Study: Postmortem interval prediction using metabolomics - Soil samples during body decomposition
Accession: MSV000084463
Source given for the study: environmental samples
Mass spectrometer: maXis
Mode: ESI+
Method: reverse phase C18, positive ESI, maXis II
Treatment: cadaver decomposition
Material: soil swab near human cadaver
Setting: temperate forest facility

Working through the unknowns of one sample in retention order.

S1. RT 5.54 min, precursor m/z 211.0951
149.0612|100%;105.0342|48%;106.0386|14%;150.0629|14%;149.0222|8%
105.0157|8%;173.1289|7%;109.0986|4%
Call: Fragments: 149.0612 C9H9O2+, 149.0222 C8H5O3+, 105.0342 C7H5O+. [M+H]+ of C11H14O4, probably 2-(2-Hydroxyethoxy)ethyl benzoate, O=C(OCCOCCO)c1ccccc1.
Chance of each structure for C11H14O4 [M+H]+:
2-(2-Hydroxyethoxy)ethyl benzoate, O=C(OCCOCCO)c1ccccc1: 0.75
none of these: 0.25

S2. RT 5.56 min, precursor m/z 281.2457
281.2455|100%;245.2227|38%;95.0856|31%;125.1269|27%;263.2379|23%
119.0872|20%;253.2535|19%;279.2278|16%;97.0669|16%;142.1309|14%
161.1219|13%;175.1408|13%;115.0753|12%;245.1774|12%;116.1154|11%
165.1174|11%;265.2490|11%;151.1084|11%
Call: Precursor loses H2O to 263.2379, CO to 253.2535. Ion formula probably C18H33O2+.

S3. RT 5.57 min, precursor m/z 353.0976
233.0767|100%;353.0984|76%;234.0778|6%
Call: Likely formula C18H18O6 ([M+Na]+, ion C18H18NaO6+).
Chance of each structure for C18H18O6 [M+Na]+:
O=C(OCCOCCOC(=O)c1ccccc1O)c1ccccc1 (in silico): 0.19
none of these: 0.81

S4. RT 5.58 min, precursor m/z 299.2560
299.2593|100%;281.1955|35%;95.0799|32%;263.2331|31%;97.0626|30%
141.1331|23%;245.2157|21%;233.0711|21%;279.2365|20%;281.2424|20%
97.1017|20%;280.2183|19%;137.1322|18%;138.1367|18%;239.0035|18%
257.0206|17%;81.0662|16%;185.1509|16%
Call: Ion formula probably C18H35O3+. A better scan would help confirm this. Some main peaks are unassigned, so the spectrum may be mixed.

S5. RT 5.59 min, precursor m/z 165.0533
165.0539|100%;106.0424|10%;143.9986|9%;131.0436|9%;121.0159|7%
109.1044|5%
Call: Ion formula probably C9H9O3+. Possibly formed in the source.

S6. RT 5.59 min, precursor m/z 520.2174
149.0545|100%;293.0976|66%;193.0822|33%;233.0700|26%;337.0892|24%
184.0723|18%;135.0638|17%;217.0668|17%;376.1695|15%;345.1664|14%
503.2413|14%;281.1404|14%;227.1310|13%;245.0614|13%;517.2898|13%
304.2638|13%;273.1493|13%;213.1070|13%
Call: The ion is C26H34NO10+. Another ion of the same compound would help confirm this.

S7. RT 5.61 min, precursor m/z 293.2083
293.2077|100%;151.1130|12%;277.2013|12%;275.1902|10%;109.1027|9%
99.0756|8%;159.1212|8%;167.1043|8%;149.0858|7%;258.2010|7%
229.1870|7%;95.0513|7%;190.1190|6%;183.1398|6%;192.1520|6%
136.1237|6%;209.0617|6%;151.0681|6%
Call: Ion formula probably C18H29O3+. A better scan would help confirm this.

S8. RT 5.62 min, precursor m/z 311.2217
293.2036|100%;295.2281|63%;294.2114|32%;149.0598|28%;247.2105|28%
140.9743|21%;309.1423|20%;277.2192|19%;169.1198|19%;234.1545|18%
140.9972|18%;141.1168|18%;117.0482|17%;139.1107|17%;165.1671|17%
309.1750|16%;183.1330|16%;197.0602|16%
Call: Precursor loses C6H10O4 to 165.1671. Ion formula probably C18H31O4+. A better scan would help confirm this. Some main peaks are unassigned, so the spectrum may be mixed.
